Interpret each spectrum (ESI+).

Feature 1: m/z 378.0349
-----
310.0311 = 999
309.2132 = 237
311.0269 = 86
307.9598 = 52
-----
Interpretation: Reads as inorganic or metal-containing ion. This scan alone may not settle the call. Estimated probability 0.78. tR 449 s. CE 35.

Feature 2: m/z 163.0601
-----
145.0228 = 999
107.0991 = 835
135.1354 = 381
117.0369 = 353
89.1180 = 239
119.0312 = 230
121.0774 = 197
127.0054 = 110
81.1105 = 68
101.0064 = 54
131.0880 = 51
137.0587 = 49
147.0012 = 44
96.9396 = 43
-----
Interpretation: Best ion formula, uncertain: C6H11O5+. This ion alone may not settle the call. Some main peaks are unassigned, so the spectrum may be mixed. tR 451 s. CE 35.

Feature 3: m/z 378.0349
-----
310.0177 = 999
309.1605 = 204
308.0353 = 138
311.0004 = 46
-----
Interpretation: Reads as inorganic or metal-containing ion. This scan alone may not settle the call. Estimated probability 0.78. tR 447 s. CE 35.

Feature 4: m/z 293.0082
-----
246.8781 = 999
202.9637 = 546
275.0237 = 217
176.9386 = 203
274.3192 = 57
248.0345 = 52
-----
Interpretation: Reads as inorganic or metal-containing ion. Estimated probability 0.80. tR 445 s. CE 35.

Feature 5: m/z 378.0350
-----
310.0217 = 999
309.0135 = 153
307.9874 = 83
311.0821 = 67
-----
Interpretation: Reads as inorganic or metal-containing ion. This scan alone may not settle the call. Estimated probability 0.78. tR 451 s. CE 35.

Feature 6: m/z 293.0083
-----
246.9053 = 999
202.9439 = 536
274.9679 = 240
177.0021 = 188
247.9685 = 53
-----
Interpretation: Reads as inorganic or metal-containing ion. This scan alone may not settle the call. Estimated probability 0.78. tR 451 s. CE 35.

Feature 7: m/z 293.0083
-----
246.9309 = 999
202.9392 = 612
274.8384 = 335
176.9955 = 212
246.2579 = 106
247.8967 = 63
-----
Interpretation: Reads as inorganic or metal-containing ion. Estimated probability 0.65. tR 449 s. CE 35.

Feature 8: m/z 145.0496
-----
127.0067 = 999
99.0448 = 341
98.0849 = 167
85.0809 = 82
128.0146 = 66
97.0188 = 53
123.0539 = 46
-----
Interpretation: Ion formula C6H9O4+; adduct and structure open. Some main peaks are unassigned, so the spectrum may be mixed. tR 450 s. CE 35.

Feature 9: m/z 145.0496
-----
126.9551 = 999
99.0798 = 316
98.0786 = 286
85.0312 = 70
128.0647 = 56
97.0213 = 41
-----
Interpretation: Best ion formula, uncertain: C6H9O4+. This scan alone may not settle the call. Some main peaks are unassigned, so the spectrum may be mixed. tR 447 s. CE 35.

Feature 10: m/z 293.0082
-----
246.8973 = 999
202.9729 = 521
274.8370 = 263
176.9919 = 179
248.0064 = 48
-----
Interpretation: Reads as inorganic or metal-containing ion. Estimated probability 0.80. tR 452 s. CE 35.

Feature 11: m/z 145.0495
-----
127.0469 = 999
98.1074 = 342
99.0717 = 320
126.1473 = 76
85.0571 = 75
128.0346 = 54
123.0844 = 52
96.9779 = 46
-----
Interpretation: Best ion formula, uncertain: C6H9O4+. This scan alone may not settle the call. Some main peaks are unassigned, so the spectrum may be mixed. tR 446 s. CE 35.

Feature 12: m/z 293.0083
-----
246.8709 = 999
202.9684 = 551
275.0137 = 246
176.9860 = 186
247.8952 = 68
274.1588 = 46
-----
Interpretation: Reads as inorganic or metal-containing ion. Estimated probability 0.65. tR 447 s. CE 35.

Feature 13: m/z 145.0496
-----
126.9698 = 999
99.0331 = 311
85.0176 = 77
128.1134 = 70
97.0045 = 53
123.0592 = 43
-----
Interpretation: Best ion formula, uncertain: C6H9O4+. This scan alone may not settle the call. Some main peaks are unassigned, so the spectrum may be mixed. tR 452 s. CE 35.

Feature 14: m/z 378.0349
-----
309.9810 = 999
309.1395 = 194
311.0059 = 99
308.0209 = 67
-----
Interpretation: Reads as inorganic or metal-containing ion. This scan alone may not settle the call. Estimated probability 0.78. tR 445 s. CE 35.

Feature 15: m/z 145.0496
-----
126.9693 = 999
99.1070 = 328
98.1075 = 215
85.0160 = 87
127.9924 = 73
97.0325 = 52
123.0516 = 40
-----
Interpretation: Best ion formula, uncertain: C6H9O4+. This scan alone may not settle the call. Some main peaks are unassigned, so the spectrum may be mixed. tR 448 s. CE 35.

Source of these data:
Listed for the study as a whole: Jatropha curcas, blank sample
Acquired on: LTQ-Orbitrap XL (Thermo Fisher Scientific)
Sample metadata: isolate: KDRI2022_SE15_JC0002; organism: Jatropha curcas; dev stage: stage 2; tissue: fruit
Dataset: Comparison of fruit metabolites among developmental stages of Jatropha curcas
